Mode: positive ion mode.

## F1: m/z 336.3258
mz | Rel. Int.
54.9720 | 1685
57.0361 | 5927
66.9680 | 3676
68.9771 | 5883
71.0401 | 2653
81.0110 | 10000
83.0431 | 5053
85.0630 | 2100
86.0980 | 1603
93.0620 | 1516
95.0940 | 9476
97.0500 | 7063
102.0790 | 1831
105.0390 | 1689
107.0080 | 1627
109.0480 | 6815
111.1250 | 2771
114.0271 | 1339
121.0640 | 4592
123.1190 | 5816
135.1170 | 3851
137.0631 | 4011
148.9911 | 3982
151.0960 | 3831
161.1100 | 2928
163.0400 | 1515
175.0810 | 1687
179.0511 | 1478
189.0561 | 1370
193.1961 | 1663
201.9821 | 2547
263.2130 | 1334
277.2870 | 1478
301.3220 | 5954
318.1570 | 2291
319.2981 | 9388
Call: Neutral losses: NH3 to 319.2981. No confident formula. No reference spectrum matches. Elutes at 17.1 min.

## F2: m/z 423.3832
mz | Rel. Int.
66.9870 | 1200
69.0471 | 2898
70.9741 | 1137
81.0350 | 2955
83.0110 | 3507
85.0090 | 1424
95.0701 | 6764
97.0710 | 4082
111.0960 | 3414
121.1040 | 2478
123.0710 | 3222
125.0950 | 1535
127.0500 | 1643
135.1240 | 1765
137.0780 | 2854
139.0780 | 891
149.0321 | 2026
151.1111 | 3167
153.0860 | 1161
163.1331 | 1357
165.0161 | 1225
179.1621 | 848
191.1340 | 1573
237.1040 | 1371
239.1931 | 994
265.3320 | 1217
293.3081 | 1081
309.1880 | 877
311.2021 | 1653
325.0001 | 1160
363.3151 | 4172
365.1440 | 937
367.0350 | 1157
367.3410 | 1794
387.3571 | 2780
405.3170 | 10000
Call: No confident formula. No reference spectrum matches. Elutes at 17.0 min.

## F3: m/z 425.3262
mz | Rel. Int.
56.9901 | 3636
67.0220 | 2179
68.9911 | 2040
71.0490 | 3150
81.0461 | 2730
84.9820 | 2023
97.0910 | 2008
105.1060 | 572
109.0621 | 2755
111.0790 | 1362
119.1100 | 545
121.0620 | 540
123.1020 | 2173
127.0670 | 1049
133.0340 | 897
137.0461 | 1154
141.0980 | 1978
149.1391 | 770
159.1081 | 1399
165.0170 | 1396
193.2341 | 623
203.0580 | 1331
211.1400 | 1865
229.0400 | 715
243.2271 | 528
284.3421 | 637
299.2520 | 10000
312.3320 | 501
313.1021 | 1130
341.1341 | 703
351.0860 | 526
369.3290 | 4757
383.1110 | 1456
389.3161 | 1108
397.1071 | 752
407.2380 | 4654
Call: No confident formula. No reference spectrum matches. Elutes at 17.0 min.

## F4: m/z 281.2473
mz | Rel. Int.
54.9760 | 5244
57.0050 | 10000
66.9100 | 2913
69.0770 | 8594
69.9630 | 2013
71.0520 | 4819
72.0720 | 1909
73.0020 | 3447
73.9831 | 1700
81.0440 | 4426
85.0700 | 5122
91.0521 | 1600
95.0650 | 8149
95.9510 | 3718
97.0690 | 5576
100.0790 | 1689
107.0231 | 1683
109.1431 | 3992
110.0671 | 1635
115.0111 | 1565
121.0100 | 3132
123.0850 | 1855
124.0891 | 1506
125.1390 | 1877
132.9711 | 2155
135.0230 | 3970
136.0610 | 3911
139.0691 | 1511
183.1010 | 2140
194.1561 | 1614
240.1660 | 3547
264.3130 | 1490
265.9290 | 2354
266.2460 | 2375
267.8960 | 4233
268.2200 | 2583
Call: No confident formula. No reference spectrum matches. Elutes at 17.0 min.

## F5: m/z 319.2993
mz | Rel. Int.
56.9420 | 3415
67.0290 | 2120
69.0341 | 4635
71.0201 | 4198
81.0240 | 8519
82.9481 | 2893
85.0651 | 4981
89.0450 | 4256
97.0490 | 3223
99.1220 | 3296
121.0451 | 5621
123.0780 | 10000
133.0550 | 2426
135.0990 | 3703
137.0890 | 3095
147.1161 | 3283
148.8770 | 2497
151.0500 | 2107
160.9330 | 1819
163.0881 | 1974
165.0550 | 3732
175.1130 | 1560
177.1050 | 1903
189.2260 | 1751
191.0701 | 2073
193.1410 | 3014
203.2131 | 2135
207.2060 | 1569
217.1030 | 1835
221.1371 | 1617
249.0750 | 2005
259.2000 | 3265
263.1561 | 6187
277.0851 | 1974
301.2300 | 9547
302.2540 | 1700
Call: No confident formula. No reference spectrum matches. Elutes at 17.0 min.

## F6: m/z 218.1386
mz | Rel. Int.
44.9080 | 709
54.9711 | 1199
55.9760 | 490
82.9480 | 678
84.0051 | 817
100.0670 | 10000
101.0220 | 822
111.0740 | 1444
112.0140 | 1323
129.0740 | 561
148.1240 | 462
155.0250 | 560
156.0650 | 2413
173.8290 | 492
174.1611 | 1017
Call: Best ion formula, uncertain: C10H20NO4+. Some main peaks are unassigned, so the spectrum may be mixed. Elutes at 17.0 min.

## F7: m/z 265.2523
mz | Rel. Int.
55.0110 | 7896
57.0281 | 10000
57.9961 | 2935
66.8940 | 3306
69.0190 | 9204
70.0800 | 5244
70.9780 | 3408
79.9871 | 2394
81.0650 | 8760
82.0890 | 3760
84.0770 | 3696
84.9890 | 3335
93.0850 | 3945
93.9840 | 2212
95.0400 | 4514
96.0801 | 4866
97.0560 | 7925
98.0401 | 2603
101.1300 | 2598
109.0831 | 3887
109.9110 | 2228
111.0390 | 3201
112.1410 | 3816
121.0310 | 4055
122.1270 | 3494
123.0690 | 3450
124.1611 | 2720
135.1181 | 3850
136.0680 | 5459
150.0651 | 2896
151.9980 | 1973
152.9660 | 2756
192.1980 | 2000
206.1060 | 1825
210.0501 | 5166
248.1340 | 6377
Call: Best ion formula, uncertain: C18H33O+. Possibly formed in the source. Some main peaks are unassigned, so the spectrum may be mixed. Elutes at 17.1 min.

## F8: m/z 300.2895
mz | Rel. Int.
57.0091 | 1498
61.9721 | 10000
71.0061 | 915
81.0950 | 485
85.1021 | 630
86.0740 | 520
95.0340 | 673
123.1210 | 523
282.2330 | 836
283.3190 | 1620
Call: Best ion formula, uncertain: C18H38NO2+. Some main peaks are unassigned, so the spectrum may be mixed. Elutes at 17.0 min.

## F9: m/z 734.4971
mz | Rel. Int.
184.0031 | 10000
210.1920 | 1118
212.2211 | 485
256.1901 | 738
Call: Best ion formula, uncertain: C38H73NO10P+. Confidence 0.59. Elutes at 17.0 min.
Fragment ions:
  256.1901 C14H26NO3+

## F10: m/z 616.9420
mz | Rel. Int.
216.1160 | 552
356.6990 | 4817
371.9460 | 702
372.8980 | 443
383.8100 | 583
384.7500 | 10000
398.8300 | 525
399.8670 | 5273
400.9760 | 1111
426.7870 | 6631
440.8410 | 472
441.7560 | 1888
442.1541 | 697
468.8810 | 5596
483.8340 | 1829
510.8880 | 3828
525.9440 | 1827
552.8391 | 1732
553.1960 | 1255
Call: Likely inorganic or metal-containing ion. Confidence 0.65. Elutes at 17.0 min.

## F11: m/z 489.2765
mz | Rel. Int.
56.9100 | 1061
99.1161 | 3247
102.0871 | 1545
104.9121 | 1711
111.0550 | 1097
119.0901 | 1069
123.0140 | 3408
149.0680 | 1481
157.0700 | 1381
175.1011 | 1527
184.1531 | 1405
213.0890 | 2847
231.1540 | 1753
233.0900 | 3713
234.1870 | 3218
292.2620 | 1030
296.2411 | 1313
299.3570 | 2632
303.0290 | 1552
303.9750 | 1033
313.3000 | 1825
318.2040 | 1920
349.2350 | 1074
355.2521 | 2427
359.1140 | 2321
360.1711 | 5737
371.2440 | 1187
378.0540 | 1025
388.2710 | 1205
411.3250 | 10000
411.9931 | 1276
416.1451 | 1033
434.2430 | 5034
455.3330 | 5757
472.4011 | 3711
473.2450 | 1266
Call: No confident formula. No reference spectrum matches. Elutes at 17.0 min.

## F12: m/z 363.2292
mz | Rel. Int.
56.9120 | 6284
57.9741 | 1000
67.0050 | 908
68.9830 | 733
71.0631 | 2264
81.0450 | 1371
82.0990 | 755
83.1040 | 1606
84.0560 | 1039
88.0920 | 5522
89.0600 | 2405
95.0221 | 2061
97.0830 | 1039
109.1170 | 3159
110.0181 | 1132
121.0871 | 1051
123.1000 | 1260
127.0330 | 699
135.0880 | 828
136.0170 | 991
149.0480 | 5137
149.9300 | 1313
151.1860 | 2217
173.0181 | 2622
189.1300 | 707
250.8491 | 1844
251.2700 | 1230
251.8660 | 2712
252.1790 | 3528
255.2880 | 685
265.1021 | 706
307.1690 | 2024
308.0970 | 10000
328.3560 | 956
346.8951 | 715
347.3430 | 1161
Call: Best ion formula, uncertain: C23H32NaO2+. Another ion of the same compound would help confirm this. Some main peaks are unassigned, so the spectrum may be mixed. Elutes at 17.0 min.

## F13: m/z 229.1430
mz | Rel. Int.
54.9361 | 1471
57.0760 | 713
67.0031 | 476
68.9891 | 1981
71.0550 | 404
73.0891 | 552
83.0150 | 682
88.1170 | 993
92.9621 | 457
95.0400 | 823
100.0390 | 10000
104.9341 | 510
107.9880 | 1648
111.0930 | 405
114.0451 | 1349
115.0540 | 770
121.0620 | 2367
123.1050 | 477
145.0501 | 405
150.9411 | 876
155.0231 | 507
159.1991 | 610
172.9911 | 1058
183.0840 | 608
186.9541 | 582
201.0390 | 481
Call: No confident formula. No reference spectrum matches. Elutes at 17.0 min.

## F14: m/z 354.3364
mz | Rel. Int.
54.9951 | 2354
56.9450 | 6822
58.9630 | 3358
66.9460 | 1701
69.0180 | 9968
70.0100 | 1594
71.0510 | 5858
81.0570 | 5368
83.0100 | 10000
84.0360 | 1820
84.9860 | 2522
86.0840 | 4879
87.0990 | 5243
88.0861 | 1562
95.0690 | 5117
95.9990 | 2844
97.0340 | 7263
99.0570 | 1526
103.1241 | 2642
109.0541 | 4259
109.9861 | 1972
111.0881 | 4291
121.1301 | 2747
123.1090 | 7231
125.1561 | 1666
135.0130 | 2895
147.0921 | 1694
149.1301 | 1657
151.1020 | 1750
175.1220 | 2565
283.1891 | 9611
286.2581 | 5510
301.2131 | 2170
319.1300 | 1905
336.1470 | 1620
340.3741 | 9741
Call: Best ion formula, uncertain: C22H44NO2+. This scan alone may not settle the call. Some main peaks are unassigned, so the spectrum may be mixed. Elutes at 17.1 min.

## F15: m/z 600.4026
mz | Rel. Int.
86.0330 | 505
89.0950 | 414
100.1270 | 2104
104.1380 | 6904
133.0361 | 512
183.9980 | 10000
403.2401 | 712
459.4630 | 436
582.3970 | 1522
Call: Best ion formula, uncertain: C32H59NO7P+. This scan alone may not settle the call. Some main peaks are unassigned, so the spectrum may be mixed. Elutes at 17.0 min.

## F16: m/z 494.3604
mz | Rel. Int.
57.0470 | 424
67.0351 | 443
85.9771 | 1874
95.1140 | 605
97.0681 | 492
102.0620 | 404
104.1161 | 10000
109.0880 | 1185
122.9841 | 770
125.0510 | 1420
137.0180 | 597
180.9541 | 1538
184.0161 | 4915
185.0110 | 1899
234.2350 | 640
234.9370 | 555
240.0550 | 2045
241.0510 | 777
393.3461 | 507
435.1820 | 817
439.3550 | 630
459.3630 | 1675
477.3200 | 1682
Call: The ion is C25H53NO6P+. This scan alone may not settle the call. Some main peaks are unassigned, so the spectrum may be mixed. Elutes at 17.1 min.

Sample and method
Organism: Homo sapiens
MS platform: Orbitrap Eclipse
Method: MS/MS in quadrupole linear ion trap
Material: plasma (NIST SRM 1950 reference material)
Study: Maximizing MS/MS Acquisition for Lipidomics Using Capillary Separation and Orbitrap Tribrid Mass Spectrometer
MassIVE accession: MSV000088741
